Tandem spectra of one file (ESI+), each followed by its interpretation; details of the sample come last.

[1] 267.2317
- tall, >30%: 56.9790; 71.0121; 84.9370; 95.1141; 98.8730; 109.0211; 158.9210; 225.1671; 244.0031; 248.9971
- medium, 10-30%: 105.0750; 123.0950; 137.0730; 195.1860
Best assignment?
Ion formula probably C17H31O2+. Some main peaks are unassigned, so the spectrum may be mixed. Eluted at 3569 s.

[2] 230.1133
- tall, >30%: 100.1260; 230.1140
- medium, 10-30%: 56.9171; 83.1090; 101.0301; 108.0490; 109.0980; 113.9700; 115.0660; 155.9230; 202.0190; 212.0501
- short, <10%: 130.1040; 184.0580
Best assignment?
No confident match or formula. Eluted at 3570 s.

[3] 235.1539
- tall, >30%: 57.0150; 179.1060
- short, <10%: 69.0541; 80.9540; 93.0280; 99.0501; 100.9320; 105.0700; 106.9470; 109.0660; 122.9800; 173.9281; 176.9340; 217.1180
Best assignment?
The ion is C11H23O5+. This scan alone may not settle the call. Eluted at 3569 s.

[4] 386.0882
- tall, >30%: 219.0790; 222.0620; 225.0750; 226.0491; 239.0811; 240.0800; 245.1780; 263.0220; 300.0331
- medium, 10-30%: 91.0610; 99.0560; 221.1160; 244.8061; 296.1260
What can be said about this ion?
Candidate ion formulas, none certain: C16H16F3N3O3P+, score 0.11. Eluted at 3569 s.

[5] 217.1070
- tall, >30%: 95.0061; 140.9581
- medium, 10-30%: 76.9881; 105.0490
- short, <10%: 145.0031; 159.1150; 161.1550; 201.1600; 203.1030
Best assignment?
Ion formula probably C10H17O5+. Another ion of the same compound would help confirm this. Some main peaks are unassigned, so the spectrum may be mixed. Eluted at 3571 s.

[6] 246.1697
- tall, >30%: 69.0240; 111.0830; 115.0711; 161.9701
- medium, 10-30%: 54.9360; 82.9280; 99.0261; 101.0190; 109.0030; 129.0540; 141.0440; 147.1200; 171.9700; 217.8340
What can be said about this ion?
Ion formula probably C12H24NO4+. Some main peaks are unassigned, so the spectrum may be mixed. Eluted at 3570 s.

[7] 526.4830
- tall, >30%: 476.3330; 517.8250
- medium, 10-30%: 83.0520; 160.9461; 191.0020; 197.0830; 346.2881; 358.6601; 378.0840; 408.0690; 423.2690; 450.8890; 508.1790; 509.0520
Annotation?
Ion formula probably C32H64NO4+. This scan alone may not settle the call. Some main peaks are unassigned, so the spectrum may be mixed. Eluted at 3571 s.

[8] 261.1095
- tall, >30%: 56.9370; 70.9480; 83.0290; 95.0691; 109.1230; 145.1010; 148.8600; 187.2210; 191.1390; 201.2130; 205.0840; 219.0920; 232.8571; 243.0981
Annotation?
Mass differences fit H2O to 243.0981. Eluted at 3571 s.

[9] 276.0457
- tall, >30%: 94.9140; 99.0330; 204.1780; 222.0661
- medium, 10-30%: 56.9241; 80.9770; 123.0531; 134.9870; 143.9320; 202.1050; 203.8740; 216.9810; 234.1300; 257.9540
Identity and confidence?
Unknown. Eluted at 3571 s.

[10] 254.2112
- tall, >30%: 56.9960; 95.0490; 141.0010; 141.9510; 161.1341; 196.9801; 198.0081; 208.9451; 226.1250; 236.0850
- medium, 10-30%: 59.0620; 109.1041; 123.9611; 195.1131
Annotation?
Ion formula probably C15H28NO2+. Some main peaks are unassigned, so the spectrum may be mixed. Eluted at 3570 s.

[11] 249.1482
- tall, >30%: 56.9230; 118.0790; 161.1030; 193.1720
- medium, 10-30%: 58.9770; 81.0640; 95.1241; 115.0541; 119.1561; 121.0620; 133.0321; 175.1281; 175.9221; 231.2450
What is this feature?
Ion formula probably C15H21O3+. This scan alone may not settle the call. Some main peaks are unassigned, so the spectrum may be mixed. Eluted at 3571 s.

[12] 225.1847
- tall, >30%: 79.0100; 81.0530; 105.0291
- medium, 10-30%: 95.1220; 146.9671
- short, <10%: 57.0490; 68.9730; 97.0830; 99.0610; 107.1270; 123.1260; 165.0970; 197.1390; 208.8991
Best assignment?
The ion is C14H25O2+. This scan alone may not settle the call. Eluted at 3569 s.

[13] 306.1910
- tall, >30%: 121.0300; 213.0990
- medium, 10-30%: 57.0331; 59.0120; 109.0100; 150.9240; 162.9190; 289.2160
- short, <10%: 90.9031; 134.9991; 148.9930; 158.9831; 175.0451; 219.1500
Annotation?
Ion formula probably C14H28NO6+. This scan alone may not settle the call. Some main peaks are unassigned, so the spectrum may be mixed. Eluted at 3570 s.

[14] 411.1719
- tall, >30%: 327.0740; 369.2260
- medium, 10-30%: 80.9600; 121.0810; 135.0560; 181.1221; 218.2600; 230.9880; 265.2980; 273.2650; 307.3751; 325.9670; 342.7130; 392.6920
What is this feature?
Ion formula probably C24H28O4P+. Some main peaks are unassigned, so the spectrum may be mixed. Eluted at 3569 s.

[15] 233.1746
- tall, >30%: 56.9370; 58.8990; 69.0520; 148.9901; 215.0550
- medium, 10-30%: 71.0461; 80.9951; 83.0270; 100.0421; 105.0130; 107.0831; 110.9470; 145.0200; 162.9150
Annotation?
No annotation. Eluted at 3570 s.

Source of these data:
Organism or sample type: Homo sapiens
Mass spectrometer: Orbitrap Eclipse
Sample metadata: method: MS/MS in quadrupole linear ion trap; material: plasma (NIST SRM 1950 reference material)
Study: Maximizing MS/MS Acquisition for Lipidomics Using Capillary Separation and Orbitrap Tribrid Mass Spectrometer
